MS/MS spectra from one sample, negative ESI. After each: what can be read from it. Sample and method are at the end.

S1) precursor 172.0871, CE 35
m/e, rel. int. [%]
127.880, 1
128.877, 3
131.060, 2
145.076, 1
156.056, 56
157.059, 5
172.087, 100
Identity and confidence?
Best ion formula, uncertain: C10H10N3-. tR 5.0 min.

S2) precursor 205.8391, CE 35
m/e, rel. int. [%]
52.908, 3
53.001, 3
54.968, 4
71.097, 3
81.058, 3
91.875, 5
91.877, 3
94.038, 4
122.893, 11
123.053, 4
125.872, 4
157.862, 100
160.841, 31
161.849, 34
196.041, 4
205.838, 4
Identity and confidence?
Reads as inorganic or metal-containing ion. tR 5.0 min.

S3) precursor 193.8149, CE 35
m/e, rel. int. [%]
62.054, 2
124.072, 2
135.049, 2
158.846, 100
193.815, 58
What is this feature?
Reads as inorganic or metal-containing ion. tR 5.4 min.

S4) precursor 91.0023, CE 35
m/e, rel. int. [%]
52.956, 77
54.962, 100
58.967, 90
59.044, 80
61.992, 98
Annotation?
Reads as inorganic or metal-containing ion. tR 6.2 min.

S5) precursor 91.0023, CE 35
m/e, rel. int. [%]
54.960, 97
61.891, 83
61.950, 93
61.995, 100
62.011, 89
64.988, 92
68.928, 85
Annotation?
Reads as inorganic or metal-containing ion. tR 8.1 min.

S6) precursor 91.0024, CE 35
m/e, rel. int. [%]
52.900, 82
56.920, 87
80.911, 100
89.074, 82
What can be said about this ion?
Reads as inorganic or metal-containing ion. tR 11.7 min.

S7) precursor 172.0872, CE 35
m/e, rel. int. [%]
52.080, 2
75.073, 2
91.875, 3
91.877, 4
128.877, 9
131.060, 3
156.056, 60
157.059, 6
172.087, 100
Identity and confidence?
Best ion formula, uncertain: C10H10N3-. tR 13.8 min.

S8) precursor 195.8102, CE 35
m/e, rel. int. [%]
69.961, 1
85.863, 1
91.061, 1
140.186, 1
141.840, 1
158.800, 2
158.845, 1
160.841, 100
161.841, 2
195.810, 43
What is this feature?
Reads as inorganic or metal-containing ion. tR 13.8 min.

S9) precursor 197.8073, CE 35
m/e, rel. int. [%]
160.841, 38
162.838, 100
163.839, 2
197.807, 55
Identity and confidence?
Reads as inorganic or metal-containing ion. A better scan would help confirm this. tR 14.6 min.

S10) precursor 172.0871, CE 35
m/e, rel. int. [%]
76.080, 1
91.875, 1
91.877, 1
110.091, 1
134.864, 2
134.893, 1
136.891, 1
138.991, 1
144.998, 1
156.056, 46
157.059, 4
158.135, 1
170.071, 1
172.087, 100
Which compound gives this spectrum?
Best ion formula, uncertain: C10H10N3-. tR 14.6 min.

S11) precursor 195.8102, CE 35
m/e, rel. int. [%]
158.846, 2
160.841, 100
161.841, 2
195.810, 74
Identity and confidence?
Reads as inorganic or metal-containing ion. tR 14.7 min.

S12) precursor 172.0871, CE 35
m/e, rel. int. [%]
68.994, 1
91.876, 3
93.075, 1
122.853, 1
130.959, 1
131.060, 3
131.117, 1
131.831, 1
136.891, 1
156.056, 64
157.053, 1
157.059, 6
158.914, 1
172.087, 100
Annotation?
Best ion formula, uncertain: C10H10N3-. tR 15.0 min.

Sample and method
Mass spectrometer: Thermo Q Exactive Orbitrap
Study design: Retinal metabolite changes in transgenic Xenopus laevis after optic nerve crush injury, compared with sham surgery and uninjured contralateral controls. Retinas were sampled 12 and 27 days after injury, with pooled retinas per sample.
Run type: blank
Data set: Metabolomic analysis of Axon Regeneration in Xenopus laevis Retina
